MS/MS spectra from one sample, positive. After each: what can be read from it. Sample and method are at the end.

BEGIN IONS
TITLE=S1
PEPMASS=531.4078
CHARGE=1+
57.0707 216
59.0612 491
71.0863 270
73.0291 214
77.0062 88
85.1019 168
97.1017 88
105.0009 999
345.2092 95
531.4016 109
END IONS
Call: [M+H]+ of C30H58O5S; probably CCCCCCCCCCCCOC(=O)CCSCCC(=O)OCCCCCCC(O)CCCCC or a near isomer. Likely class: Carboxylic acids and derivatives. RT = 360 s.
Peaks:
  m/z 57.0707 C4H9+
  m/z 71.0863 C5H11+
  m/z 73.0291 C3H5O2+
  m/z 77.0062 C2H5OS+
  m/z 85.1019 C6H13+
  m/z 97.1017 C7H13+
  m/z 105.0009 C3H5O2S+
  m/z 345.2092 C18H33O4S+
Structure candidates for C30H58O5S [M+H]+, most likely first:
  0.30 Didodecyl 3,3'-sulphinylbispropionate, CCCCCCCCCCCCOC(=O)CC[S+]([O-])CCC(=O)OCCCCCCCCCCCC
  0.05 CCCCCCCCCCCCOC(=O)CCSCCC(=O)OCCCCCCC(O)CCCCC
  0.04 CCCCCCCCCCCCOC(=O)CCSCC(O)C(=O)OCCCCCCCCCCCC
  0.03 CC(C)CCCCCCCCCOC(=O)CC[S+]([O-])CCC(=O)OCCCCCCCCCC(C)C (in silico)
  0.03 CCCCCCCCCCCCOC(=O)CCSCCC(=O)OCCCCCCCCCCCCO (in silico)
  0.55 none of these

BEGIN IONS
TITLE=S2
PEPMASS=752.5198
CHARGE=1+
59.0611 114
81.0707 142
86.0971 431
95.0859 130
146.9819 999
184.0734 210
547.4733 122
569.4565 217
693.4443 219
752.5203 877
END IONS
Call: C40H76NNaO8P+; most likely C40H76NO8P as [M+Na]+. No structure assigned. Likely class: Glycerophospholipids. RT = 364 s.
Peaks:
  m/z 81.0707 C6H9+
  m/z 86.0971 C5H12N+
  m/z 95.0859 C7H11+
  m/z 146.9819 C2H5NaO4P+
  m/z 693.4443 C37H67NaO8P+ (C3H9N lost)
  m/z 752.5203 C40H76NNaO8P+ precursor

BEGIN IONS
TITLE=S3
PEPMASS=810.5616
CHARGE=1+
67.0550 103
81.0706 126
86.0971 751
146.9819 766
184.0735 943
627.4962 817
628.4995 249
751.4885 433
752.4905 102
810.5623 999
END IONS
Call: Best ion formula, uncertain: C43H82NNaO9P+. Likely class: Glycerophospholipids. RT = 365 s.
Peaks:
  m/z 67.0550 C5H7+
  m/z 81.0706 C6H9+
  m/z 86.0971 C5H12N+
  m/z 146.9819 C2H5NaO4P+
  m/z 751.4885 C40H73NaO9P+ (C3H9N lost)
  m/z 810.5623 C43H82NNaO9P+ precursor

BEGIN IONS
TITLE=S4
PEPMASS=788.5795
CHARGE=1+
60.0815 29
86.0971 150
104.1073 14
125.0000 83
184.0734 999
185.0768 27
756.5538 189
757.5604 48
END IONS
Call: Best ion formula, uncertain: C43H83NO9P+. RT = 370 s.
Peaks:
  m/z 86.0971 C5H12N+
  m/z 125.0000 C2H6O4P+
  m/z 756.5538 C42H79NO8P+ (CH4O lost)

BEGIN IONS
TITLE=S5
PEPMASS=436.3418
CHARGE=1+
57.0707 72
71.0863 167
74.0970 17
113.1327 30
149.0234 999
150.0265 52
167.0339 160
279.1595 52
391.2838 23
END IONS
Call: C26H46NO4+; most likely C26H42O4 as [M+NH4]+. No structure assigned. Likely class: Benzene and substituted derivatives. RT = 371 s.
Peaks:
  m/z 57.0707 C4H9+
  m/z 71.0863 C5H11+
  m/z 149.0234 C8H5O3+
  m/z 167.0339 C8H7O4+
  m/z 279.1595 C16H23O4+
Structure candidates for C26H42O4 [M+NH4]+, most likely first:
  0.11 Dinonyl phthalate, CCCCCCCCCOC(=O)c1ccccc1C(=O)OCCCCCCCCC
  0.05 Octyl decyl phthalate, CCCCCCCCCCOC(=O)c1ccccc1C(=O)OCCCCCCCC
  0.04 1-O-heptyl 2-O-undecyl benzene-1,2-dicarboxylate, CCCCCCCCCCCOC(=O)c1ccccc1C(=O)OCCCCCCC
  0.03 bis(2-ethylheptyl) benzene-1,2-dicarboxylate, CCCCCC(CC)COC(=O)c1ccccc1C(=O)OCC(CC)CCCCC
  0.77 none of these

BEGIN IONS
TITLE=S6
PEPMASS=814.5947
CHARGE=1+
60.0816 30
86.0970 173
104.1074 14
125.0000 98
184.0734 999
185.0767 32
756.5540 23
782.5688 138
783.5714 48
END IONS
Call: Precursor loses CH4O to 782.5688. Small ions: 86.0970 C5H12N+. RT = 373 s

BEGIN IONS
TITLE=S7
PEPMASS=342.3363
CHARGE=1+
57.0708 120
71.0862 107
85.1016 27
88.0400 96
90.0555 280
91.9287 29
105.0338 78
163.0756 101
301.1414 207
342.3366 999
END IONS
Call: C21H44NO2+; most likely C21H43NO2 as [M+H]+. No structure assigned. RT = 374 s.
Peaks:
  m/z 57.0708 C4H9+
  m/z 71.0862 C5H11+
  m/z 85.1016 C6H13+
  m/z 88.0400 C3H6NO2+
  m/z 90.0555 C3H8NO2+
  m/z 342.3366 C21H44NO2+ precursor

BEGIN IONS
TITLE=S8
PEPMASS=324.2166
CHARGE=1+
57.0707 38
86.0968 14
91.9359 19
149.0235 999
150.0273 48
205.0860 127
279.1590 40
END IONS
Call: [M+NH4]+ of C18H26O4; a weak lead is 2-O-(3-methylbutyl) 1-O-pentyl benzene-1,2-dicarboxylate, CCCCCOC(=O)c1ccccc1C(=O)OCCC(C)C or something close to it. RT = 375 s.
Peaks:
  m/z 149.0235 C8H5O3+

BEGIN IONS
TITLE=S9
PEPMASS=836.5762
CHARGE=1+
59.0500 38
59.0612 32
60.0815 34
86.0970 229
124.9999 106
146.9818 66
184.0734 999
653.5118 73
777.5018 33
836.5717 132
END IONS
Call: Best ion formula, uncertain: C47H83NO9P+. RT = 379 s.
Peaks:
  m/z 86.0970 C5H12N+
  m/z 124.9999 C2H6O4P+

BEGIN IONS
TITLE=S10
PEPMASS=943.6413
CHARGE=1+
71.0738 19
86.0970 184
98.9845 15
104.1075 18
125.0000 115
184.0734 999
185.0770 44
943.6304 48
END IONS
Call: Best ion formula, uncertain: C50H92N2O12P+. RT = 379 s.
Peaks:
  m/z 86.0970 C5H12N+
  m/z 125.0000 C2H6O4P+

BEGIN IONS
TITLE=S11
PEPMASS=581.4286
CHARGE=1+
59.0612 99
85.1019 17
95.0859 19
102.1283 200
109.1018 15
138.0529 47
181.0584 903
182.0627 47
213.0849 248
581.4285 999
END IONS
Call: Small ions: 102.1283 C6H16N+, 59.0612 C2H7N2+. RT = 379 s

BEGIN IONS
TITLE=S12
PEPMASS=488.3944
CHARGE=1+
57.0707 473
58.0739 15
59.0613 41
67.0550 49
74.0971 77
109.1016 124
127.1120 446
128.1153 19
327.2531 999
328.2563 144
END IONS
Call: Best ion formula, uncertain: C27H54NO6+. RT = 381 s.
Peaks:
  m/z 57.0707 C4H9+
  m/z 67.0550 C5H7+
  m/z 109.1016 C8H13+
  m/z 127.1120 C8H15O+
  m/z 327.2531 C19H35O4+

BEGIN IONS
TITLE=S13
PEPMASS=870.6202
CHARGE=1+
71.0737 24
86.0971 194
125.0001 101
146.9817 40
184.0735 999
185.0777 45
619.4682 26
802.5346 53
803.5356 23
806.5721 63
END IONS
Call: Likely the lipid PC 40:4;O2 (C48H88NO10P, [M+H]+). RT = 383 s.
Peaks:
  m/z 86.0971 C5H12N+
  m/z 125.0001 C2H6O4P+
  m/z 806.5721 C46H81NO8P+ (C2H8O2 lost)

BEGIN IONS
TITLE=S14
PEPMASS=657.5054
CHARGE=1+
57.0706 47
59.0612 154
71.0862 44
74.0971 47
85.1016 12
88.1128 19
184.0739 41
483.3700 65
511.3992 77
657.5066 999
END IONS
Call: Composition C39H70NaO6+; not identified further. This ion alone may not settle the call. RT = 385 s.
Peaks:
  m/z 57.0706 C4H9+
  m/z 71.0862 C5H11+
  m/z 85.1016 C6H13+
  m/z 657.5066 C39H70NaO6+ precursor

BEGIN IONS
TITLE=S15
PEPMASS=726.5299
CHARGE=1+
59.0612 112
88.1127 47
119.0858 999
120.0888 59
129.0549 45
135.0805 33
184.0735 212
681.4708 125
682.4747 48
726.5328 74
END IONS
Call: Small ions: 119.0858 C9H11+, 59.0612 C2H7N2+. RT = 388 s

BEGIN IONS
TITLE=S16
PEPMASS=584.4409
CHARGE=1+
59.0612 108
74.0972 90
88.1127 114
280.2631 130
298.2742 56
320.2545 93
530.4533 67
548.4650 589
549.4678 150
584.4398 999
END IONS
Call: Precursor loses HCl to 548.4650. Small ions: 88.1127 C5H14N+, 74.0972 C4H12N+, 59.0612 C2H7N2+. RT = 389 s

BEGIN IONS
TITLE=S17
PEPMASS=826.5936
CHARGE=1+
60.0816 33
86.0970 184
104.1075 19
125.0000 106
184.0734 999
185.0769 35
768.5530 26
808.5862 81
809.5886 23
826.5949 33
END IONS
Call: C46H85NO9P+; most likely C46H84NO9P as [M+H]+. No structure assigned. Likely class: Glycerophospholipids. RT = 392 s.
Peaks:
  m/z 86.0970 C5H12N+
  m/z 125.0000 C2H6O4P+
  m/z 808.5862 C46H83NO8P+ (H2O lost)
  m/z 826.5949 C46H85NO9P+ precursor

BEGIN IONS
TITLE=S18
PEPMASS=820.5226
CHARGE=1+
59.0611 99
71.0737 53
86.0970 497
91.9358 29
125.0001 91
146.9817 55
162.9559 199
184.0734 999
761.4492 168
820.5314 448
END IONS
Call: Precursor loses C3H9N to 761.4492. Small ions: 86.0970 C5H12N+, 59.0611 C2H7N2+. RT = 393 s

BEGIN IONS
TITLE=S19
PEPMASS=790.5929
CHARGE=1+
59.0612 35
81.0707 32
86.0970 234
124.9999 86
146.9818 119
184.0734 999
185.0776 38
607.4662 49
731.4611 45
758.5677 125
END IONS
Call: Precursor loses CH4O to 758.5677. Small ions: 86.0970 C5H12N+. RT = 395 s

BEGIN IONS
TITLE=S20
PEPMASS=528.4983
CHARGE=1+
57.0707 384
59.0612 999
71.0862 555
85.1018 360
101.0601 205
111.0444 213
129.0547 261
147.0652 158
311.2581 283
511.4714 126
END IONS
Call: C32H66NO4+; most likely C32H62O4 as [M+NH4]+. No structure assigned. Likely class: Fatty Acyls. RT = 397 s.
Peaks:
  m/z 57.0707 C4H9+
  m/z 71.0862 C5H11+
  m/z 85.1018 C6H13+
  m/z 101.0601 C5H9O2+
  m/z 111.0444 C6H7O2+
  m/z 129.0547 C6H9O3+
  m/z 147.0652 C6H11O4+
  m/z 511.4714 C32H63O4+ (NH3 lost)
Structure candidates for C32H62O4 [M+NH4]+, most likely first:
  0.16 bis(11-methyldodecyl) hexanedioate, CC(C)CCCCCCCCCCOC(=O)CCCCC(=O)OCCCCCCCCCCC(C)C
  0.12 ditridecyl hexanedioate, CCCCCCCCCCCCCOC(=O)CCCCC(=O)OCCCCCCCCCCCCC
  0.72 none of these

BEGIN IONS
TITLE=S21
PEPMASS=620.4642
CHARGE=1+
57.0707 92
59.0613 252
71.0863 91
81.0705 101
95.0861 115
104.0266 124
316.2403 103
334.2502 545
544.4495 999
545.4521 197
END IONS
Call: Small ions: 95.0861 C7H11+, 81.0705 C6H9+, 71.0863 C5H11+, 59.0613 C2H7N2+, 57.0707 C4H9+. Ranked ion formulas (unconfirmed): C35H62N3O6+ (score 0.44, explains 100%). RT = 397 s

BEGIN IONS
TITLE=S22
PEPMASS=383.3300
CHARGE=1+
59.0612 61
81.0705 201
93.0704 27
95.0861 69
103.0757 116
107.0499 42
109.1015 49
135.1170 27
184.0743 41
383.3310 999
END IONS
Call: Best ion formula, uncertain: C27H43O+. A better scan would help confirm this. RT = 397 s.
Peaks:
  m/z 81.0705 C6H9+
  m/z 93.0704 C7H9+
  m/z 95.0861 C7H11+
  m/z 107.0499 C7H7O+
  m/z 109.1015 C8H13+
  m/z 135.1170 C10H15+
  m/z 383.3310 C27H43O+ precursor
Structure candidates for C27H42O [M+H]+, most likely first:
  0.30 CC(C)CCCC(C)C1CCC2C3=CC=C4CC(=O)CCC4(C)C3CCC21C
  0.28 3,5-cholestadien-7-one, CC(C)CCCC(C)C1CCC2C3C(=O)C=C4C=CCCC4(C)C3CCC12C
  0.04 CC(C)CCCC(C)C1CCC2C3CC(=O)C4=CC=CCC4(C)C3CCC12C
  0.38 none of these

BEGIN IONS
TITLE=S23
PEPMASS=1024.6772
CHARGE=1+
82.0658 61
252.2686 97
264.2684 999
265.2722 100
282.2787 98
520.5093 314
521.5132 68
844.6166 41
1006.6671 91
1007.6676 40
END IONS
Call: C52H98NO18+; most likely C52H97NO18 as [M+H]+. No structure assigned. Likely class: Sphingolipids. RT = 402 s.
Peaks:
  m/z 82.0658 C5H8N+
  m/z 252.2686 C17H34N+
  m/z 264.2684 C18H34N+
  m/z 282.2787 C18H36NO+
  m/z 844.6166 C46H86NO12+
  m/z 1006.6671 C52H96NO17+ (H2O lost)
Structure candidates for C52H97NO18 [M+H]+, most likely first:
  0.29 CCCCCCCCCCCCCC=CC(O)C(COC1OC(CO)C(OC2OC(CO)C(OC3OC(CO)C(O)C(O)C3O)C(O)C2O)C(O)C1O)NC(=O)CCCCCCCCCCCCCCC
  0.09 iGb3Cer d18:1/16:0, CCCCCCCCCCCCCC=CC(O)C(COC1OC(CO)C(OC2OC(CO)C(O)C(OC3OC(CO)C(O)C(O)C3O)C2O)C(O)C1O)NC(=O)CCCCCCCCCCCCCCC
  0.05 CCCCCCCCCCCCCC=CC(O)C(COC1OC(COC2OC(COC3OC(CO)C(O)C(O)C3O)C(O)C(O)C2O)C(O)C(O)C1O)NC(=O)CCCCCCCCCCCCCCC
  0.57 none of these

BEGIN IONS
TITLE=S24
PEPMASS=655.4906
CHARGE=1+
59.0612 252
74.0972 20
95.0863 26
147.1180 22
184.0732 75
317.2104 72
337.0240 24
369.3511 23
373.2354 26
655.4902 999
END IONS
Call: Best ion formula, uncertain: C39H68NaO6+. RT = 403 s

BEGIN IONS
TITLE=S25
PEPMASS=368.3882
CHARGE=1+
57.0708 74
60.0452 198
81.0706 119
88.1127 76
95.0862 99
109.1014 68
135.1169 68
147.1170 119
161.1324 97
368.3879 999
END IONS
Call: C24H50NO+; most likely C24H49NO as [M+H]+. No structure assigned. RT = 404 s.
Peaks:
  m/z 57.0708 C4H9+
  m/z 60.0452 C2H6NO+
  m/z 81.0706 C6H9+
  m/z 88.1127 C5H14N+
  m/z 95.0862 C7H11+
  m/z 109.1014 C8H13+
  m/z 135.1169 C10H15+
  m/z 368.3879 C24H50NO+ precursor
Structure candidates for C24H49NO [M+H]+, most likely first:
  0.15 N-docosylacetamide, CCCCCCCCCCCCCCCCCCCCCCNC(C)=O
  0.85 none of these

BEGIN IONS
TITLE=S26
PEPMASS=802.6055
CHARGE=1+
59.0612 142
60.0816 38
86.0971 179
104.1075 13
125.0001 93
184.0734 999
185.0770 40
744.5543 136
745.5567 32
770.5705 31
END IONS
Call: Small ions: 86.0971 C5H12N+, 59.0612 C2H7N2+. RT = 405 s

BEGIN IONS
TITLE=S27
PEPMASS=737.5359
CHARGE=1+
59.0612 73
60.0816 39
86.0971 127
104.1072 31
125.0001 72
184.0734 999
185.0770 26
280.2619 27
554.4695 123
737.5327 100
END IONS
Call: Small ions: 86.0971 C5H12N+, 59.0612 C2H7N2+. RT = 406 s

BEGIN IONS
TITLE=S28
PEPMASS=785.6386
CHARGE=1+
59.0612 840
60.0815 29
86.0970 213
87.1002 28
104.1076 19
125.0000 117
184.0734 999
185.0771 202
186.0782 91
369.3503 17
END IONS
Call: Small ions: 86.0970 C5H12N+, 59.0612 C2H7N2+. RT = 407 s

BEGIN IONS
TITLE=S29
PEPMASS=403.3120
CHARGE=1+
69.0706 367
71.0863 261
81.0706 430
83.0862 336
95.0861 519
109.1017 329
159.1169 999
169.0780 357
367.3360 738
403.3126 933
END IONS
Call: Precursor loses HCl to 367.3360. Small ions: 109.1017 C8H13+, 95.0861 C7H11+, 83.0862 C6H11+, 81.0706 C6H9+, 71.0863 C5H11+, 69.0706 C5H9+. RT = 408 s

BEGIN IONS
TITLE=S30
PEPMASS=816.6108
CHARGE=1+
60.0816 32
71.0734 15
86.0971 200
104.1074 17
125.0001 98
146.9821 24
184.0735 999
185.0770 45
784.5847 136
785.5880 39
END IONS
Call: Best ion formula, uncertain: C45H87NO9P+. RT = 410 s.
Peaks:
  m/z 86.0971 C5H12N+
  m/z 125.0001 C2H6O4P+
  m/z 784.5847 C44H83NO8P+ (CH4O lost)

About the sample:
Species: Homo sapiens
Preparation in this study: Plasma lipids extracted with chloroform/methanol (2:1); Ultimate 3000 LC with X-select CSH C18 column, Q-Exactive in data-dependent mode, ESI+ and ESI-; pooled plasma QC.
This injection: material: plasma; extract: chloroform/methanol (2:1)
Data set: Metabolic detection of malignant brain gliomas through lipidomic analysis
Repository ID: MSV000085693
